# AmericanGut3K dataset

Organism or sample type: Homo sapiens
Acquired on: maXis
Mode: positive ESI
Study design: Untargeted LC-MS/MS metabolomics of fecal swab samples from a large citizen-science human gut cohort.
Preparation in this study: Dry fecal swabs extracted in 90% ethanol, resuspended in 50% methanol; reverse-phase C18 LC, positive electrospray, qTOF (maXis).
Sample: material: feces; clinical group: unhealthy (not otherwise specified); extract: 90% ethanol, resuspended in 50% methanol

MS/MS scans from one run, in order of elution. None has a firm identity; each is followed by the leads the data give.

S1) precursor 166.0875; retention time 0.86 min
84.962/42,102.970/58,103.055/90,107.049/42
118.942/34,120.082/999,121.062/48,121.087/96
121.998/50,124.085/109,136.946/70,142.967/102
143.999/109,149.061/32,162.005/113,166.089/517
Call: Mass differences fit CH2O2 to 120.082. Small ions: 103.055 C8H7+.

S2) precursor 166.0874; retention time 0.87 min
84.961/32,120.046/45,120.081/999 <C8H10N+ phenylalanine immonium>,121.083/100
124.089/45,131.052/43,143.972/49,144.001/57
162.010/42,166.087/215 <precursor>
Call: Likely Phenylalanine, NC(Cc1ccccc1)C(=O)O (C9H11NO2, [M+H]+). This scan alone may not settle the call. (p = 0.71).
Candidates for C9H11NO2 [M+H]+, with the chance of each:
- 71% Phenylalanine, NC(Cc1ccccc1)C(=O)O
- 29% something else

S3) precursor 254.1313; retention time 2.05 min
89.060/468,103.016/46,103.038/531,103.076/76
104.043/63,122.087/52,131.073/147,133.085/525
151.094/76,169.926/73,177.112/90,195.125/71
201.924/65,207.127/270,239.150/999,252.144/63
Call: Unassigned.

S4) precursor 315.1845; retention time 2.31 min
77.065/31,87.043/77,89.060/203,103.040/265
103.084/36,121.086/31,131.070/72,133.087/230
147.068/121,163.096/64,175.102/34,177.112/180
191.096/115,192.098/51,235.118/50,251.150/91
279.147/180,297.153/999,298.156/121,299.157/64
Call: Likely magnesium adduct ion: MgC15H31O3S+. (p = 0.50)

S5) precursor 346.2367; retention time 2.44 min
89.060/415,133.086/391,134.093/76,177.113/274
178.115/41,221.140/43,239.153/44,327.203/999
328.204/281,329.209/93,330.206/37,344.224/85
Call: Small ions: 89.060 C4H9O2+.

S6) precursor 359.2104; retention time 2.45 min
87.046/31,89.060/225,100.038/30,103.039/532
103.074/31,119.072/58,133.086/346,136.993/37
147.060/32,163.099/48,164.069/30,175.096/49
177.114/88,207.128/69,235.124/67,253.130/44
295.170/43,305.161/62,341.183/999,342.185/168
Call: Likely magnesium adduct ion: MgC17H35O4S+. (p = 0.81)

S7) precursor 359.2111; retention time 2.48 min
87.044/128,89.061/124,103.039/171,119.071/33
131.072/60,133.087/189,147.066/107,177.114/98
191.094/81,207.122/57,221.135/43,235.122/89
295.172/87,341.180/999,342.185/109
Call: Likely magnesium adduct ion: MgC17H35O4S+. (p = 0.81)

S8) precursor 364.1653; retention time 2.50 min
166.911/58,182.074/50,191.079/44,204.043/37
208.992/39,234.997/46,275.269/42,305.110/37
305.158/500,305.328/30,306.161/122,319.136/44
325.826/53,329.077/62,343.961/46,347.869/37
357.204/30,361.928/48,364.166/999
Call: Ion formula probably C21H22N3O3+.

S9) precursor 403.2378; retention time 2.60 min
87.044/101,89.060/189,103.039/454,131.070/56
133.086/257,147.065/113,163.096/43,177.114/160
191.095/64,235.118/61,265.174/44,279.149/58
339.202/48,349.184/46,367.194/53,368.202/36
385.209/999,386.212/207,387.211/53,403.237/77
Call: Likely magnesium adduct ion: MgC14H36N4O6Na+. (p = 0.73)

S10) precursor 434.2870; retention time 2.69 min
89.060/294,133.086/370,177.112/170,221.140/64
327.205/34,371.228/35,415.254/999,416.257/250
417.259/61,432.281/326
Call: Small ions: 89.060 C4H9O2+.

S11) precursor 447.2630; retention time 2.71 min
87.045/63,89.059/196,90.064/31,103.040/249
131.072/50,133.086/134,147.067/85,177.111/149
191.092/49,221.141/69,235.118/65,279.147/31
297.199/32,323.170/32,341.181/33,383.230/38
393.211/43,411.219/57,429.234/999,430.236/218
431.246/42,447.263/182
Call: Small ions: 89.059 C4H9O2+.

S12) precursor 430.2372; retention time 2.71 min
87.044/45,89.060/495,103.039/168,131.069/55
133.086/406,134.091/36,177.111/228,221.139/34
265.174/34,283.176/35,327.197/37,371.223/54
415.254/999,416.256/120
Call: Small ions: 103.039 C4H7O3+, 89.060 C4H9O2+.

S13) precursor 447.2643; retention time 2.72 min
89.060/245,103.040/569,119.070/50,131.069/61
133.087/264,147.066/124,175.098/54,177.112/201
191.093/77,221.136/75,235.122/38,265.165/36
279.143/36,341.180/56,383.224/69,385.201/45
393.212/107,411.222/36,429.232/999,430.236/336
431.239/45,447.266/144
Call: Small ions: 89.060 C4H9O2+.

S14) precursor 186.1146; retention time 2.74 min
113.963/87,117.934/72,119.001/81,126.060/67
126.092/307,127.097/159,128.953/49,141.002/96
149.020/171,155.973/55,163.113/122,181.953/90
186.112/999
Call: Small ions: 126.092 C7H12NO+.

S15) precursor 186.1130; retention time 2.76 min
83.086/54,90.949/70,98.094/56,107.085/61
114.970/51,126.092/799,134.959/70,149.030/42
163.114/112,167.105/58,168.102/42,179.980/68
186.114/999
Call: Mass differences fit C2H4O2 to 126.092. Small ions: 107.085 C8H11+, 83.086 C6H11+.

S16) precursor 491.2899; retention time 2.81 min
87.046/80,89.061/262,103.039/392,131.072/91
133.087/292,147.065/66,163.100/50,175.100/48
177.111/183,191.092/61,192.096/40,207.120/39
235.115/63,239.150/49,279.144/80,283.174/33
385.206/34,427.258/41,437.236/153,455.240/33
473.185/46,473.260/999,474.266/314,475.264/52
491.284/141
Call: Ion formula probably C28H44O5P+. The call may need more than this one scan.

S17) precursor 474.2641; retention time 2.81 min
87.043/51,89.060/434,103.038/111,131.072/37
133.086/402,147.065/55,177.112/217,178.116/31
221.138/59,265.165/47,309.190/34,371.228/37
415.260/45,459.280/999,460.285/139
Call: Small ions: 103.038 C4H7O3+, 89.060 C4H9O2+, 87.043 C4H7O2+.

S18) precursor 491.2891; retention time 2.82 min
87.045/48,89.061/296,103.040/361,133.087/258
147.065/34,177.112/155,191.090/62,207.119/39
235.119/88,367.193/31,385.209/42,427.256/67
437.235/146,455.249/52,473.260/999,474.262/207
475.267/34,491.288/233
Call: Ion formula probably C28H44O5P+. The call may need more than this one scan.

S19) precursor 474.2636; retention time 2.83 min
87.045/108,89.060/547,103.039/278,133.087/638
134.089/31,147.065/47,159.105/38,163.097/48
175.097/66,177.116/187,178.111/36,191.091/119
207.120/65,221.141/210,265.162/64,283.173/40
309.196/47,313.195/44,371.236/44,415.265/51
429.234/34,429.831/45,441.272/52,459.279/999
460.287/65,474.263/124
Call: Small ions: 103.039 C4H7O3+, 89.060 C4H9O2+, 87.045 C4H7O2+.
